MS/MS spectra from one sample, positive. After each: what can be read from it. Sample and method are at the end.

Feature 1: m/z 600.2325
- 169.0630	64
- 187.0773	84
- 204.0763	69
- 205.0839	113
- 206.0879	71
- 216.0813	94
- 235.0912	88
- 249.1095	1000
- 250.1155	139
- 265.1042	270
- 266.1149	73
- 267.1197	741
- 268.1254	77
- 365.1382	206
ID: Best ion formula, uncertain: C27H38NO14+. Estimated probability 0.58. Elutes at 2.6 min.
Structure candidates for C27H34O14 [M+NH4]+, most likely first: COc1cc(C2c3c(cc(OC)c(O)c3O)CC(CO)C2COC2OC(C(=O)O)C(O)C(O)C2O)cc(OC)c1O 10% | not listed 90%
Assigned peaks: 365.1382: C15H25O10+ | 267.1197: C14H19O5+ | 266.1149: C17H16NO2+ | 265.1042: C14H17O5+ | 249.1095: C14H17O4+ | 216.0813: C16H10N+ | 205.0839: C12H13O3+ | 169.0630: C12H9O+

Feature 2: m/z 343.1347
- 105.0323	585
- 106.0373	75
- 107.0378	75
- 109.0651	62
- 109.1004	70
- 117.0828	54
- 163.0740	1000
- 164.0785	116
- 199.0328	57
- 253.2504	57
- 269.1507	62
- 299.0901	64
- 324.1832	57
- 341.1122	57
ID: Best ion formula, uncertain: C16H23O8+. This ion alone may not settle the call. Estimated probability 0.59. Elutes at 1.5 min.
Assigned peaks: 163.0740: C10H11O2+ | 109.1004: C8H13+ | 109.0651: C7H9O+ | 105.0323: C7H5O+

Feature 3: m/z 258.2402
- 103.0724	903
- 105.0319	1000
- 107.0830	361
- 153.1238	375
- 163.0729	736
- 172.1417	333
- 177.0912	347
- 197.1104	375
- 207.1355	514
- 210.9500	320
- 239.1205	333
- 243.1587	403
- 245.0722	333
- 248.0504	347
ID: Best ion formula, uncertain: C15H32NO2+. This scan alone may not settle the call. Elutes at 2.1 min.

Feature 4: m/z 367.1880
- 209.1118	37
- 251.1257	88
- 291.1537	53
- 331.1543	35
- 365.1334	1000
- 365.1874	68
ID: Best ion formula, uncertain: C21H28NaO4+. This ion alone may not settle the call. Some main peaks are unassigned, so the spectrum may be mixed. Elutes at 3.3 min.

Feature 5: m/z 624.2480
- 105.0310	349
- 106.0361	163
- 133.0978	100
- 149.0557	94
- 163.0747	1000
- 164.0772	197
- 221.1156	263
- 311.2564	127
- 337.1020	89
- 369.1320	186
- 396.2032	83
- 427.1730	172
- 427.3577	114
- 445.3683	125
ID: Best ion formula, uncertain: C26H42NO16+. This scan alone may not settle the call. Estimated probability 0.79. Elutes at 7.0 min.
Assigned peaks: 427.1730: C24H27O7+ | 396.2032: C20H30NO7+ | 337.1020: C20H17O5+ | 311.2564: C19H35O3+ | 221.1156: C13H17O3+ | 163.0747: C10H11O2+ | 105.0310: C7H5O+

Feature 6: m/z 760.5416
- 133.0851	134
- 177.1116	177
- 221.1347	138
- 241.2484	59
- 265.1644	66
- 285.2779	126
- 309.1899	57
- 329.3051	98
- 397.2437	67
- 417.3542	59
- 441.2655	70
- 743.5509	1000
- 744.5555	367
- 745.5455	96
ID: Best ion formula, uncertain: C37H78NO14+. Elutes at 7.2 min.

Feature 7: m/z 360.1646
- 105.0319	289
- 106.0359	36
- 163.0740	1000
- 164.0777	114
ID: Likely formula C16H22O8 ([M+NH4]+, ion C16H26NO8+). This scan alone may not settle the call. Estimated probability 0.78. Elutes at 9.7 min.
Assigned peaks: 163.0740: C10H11O2+ | 105.0319: C7H5O+

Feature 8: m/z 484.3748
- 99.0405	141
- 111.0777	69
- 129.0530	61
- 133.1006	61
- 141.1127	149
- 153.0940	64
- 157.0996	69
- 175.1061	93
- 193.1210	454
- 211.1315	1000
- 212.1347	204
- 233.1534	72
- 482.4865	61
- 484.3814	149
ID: Best ion formula, uncertain: C29H51NNaO3+. This ion alone may not settle the call. Estimated probability 0.61. Elutes at 8.4 min.
Assigned peaks: 233.1534: C15H21O2+ | 133.1006: C10H13+ | 111.0777: C5H12NaO+ | 99.0405: C3H8NaO2+

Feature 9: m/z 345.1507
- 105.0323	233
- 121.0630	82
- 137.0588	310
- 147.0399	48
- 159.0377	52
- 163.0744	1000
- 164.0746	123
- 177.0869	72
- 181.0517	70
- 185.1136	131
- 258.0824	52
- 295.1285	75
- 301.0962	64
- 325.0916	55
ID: Best ion formula, uncertain: C14H26NaO8+. The call may need more than this one scan. Estimated probability 0.54. Elutes at 2.9 min.
Assigned peaks: 185.1136: C8H18NaO3+ | 177.0869: C9H14NaO2+ | 163.0744: C10H11O2+ | 137.0588: C8H9O2+

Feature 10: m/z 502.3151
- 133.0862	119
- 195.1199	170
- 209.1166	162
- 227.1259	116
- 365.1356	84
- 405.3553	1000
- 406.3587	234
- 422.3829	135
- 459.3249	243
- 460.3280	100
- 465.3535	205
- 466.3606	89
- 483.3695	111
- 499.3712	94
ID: Best ion formula, uncertain: C27H45NNaO6+. This ion alone may not settle the call. Some main peaks are unassigned, so the spectrum may be mixed. Elutes at 8.1 min.

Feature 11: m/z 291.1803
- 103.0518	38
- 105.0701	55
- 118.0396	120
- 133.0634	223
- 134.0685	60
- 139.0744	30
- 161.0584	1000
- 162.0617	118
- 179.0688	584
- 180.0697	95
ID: Best ion formula, uncertain: C15H23N4O2+. Estimated probability 0.55. Elutes at 7.2 min.
Structure candidates for C15H22N4O2 [M+H]+, most likely first: COc1ccc(C=CC(=O)NCCCCNC(=N)N)cc1 (in silico) 16% | not listed 84%
Assigned peaks: 161.0584: C10H9O2+ | 133.0634: C9H9O+ | 118.0396: C6H4N3+ | 105.0701: C8H9+

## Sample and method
Species: Homo sapiens
Instrument: maXis
Material: skin swab
Dataset: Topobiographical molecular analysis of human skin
